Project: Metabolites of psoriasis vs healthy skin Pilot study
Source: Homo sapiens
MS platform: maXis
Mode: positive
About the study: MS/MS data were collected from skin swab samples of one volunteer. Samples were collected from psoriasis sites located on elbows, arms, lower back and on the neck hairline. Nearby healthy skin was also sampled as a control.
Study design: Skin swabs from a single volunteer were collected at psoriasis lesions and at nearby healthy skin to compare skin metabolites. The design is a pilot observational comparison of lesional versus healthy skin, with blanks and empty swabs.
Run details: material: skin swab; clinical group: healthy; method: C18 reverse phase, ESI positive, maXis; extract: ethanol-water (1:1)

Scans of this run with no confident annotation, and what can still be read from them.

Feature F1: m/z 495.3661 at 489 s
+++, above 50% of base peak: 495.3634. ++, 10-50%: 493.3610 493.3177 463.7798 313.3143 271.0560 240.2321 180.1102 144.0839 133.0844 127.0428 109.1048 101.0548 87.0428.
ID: Composition C27H52NaO6+; not identified further. Another ion of the same compound would help confirm this.

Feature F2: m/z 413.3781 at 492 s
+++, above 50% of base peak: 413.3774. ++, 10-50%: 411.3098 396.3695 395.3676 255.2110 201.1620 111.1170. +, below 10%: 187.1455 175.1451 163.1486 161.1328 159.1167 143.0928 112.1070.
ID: Assigned ions: 395.3676 C29H47+, 255.2110 C19H27+. Composition C29H49O+; not identified further.

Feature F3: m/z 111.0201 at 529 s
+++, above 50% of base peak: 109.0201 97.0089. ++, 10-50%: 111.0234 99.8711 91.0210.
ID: Tentative composition C2H8O3P+. A better scan would help confirm this. Some main peaks are unassigned, so the spectrum may be mixed.

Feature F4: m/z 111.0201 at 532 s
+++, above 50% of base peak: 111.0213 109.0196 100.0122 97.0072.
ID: Tentative composition C2H8O3P+. A better scan would help confirm this. Some main peaks are unassigned, so the spectrum may be mixed.

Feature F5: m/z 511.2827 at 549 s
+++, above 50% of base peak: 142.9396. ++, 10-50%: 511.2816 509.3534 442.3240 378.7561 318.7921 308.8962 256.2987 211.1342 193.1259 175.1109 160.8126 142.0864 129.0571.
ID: By mass alone: 142.0864 C7H12NO2+.

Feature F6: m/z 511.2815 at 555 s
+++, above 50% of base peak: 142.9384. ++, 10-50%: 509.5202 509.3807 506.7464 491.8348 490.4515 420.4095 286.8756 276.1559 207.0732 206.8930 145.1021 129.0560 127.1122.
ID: By mass alone: 127.1122 C8H15O+.

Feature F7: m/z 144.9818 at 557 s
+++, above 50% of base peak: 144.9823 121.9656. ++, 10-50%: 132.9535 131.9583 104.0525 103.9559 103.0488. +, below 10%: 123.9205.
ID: Probably not a sample metabolite as such: iron adduct ion, FeC3H7NO2+.

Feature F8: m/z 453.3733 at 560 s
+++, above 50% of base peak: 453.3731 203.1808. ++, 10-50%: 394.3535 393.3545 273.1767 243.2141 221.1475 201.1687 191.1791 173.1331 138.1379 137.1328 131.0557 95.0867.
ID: Assigned ions: 191.1791 C14H23+, 137.1328 C10H17+. Tentative composition C31H49O2+.

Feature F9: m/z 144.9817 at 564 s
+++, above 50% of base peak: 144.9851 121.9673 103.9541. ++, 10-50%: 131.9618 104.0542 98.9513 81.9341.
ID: Probably not a sample metabolite as such: iron adduct ion, FeC3H7NO2+.

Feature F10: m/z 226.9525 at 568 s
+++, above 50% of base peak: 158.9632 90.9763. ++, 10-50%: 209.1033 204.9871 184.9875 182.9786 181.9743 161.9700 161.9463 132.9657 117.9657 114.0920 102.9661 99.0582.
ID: Likely inorganic or metal-containing ion.

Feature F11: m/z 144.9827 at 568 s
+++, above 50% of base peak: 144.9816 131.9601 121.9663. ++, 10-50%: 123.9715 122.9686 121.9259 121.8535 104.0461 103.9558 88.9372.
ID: Likely inorganic or metal-containing ion.

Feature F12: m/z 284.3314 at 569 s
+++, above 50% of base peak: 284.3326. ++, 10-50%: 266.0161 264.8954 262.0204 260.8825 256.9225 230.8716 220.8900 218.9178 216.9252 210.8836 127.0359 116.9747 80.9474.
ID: Tentative composition C19H42N+. Some main peaks are unassigned, so the spectrum may be mixed.

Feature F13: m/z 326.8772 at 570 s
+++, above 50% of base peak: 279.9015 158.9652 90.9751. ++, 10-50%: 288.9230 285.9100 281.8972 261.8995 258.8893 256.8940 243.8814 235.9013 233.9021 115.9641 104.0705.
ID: Likely inorganic or metal-containing ion.

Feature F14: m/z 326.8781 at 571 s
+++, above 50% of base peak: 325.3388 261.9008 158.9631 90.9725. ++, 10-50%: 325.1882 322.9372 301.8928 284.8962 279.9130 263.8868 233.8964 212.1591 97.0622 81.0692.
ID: Likely inorganic or metal-containing ion.

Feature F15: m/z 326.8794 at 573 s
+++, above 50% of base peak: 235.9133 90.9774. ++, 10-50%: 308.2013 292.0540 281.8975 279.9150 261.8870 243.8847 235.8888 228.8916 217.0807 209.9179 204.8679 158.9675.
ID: Likely inorganic or metal-containing ion.

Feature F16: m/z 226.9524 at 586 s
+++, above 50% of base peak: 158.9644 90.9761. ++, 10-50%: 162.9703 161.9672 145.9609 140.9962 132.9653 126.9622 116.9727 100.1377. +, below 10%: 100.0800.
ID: Likely inorganic or metal-containing ion.

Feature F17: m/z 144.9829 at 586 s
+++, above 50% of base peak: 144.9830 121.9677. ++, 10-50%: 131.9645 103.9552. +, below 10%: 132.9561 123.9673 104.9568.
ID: Likely inorganic or metal-containing ion.

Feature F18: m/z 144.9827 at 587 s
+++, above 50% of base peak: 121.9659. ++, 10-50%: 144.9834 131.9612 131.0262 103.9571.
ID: Probably not a sample metabolite as such: iron adduct ion, FeC3H7NO2+.

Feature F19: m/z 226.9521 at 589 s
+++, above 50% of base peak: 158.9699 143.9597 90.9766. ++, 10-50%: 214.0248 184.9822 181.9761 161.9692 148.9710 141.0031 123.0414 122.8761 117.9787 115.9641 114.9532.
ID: Likely inorganic or metal-containing ion.

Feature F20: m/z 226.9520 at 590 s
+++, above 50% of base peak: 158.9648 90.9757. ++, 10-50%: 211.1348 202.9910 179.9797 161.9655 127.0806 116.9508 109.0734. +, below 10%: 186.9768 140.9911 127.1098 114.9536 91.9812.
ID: Likely inorganic or metal-containing ion.

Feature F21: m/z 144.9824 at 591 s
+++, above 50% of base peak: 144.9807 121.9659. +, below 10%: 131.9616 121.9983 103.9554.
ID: Likely inorganic or metal-containing ion.

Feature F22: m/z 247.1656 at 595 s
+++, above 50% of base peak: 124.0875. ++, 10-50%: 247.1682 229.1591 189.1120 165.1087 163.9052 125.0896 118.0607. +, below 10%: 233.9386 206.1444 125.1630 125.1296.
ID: Tentative composition C11H23N2O4+.

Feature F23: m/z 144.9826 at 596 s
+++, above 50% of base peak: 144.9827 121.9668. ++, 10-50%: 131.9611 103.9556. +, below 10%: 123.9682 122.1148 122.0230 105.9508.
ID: Probably not a sample metabolite as such: iron adduct ion, FeC3H7NO2+.
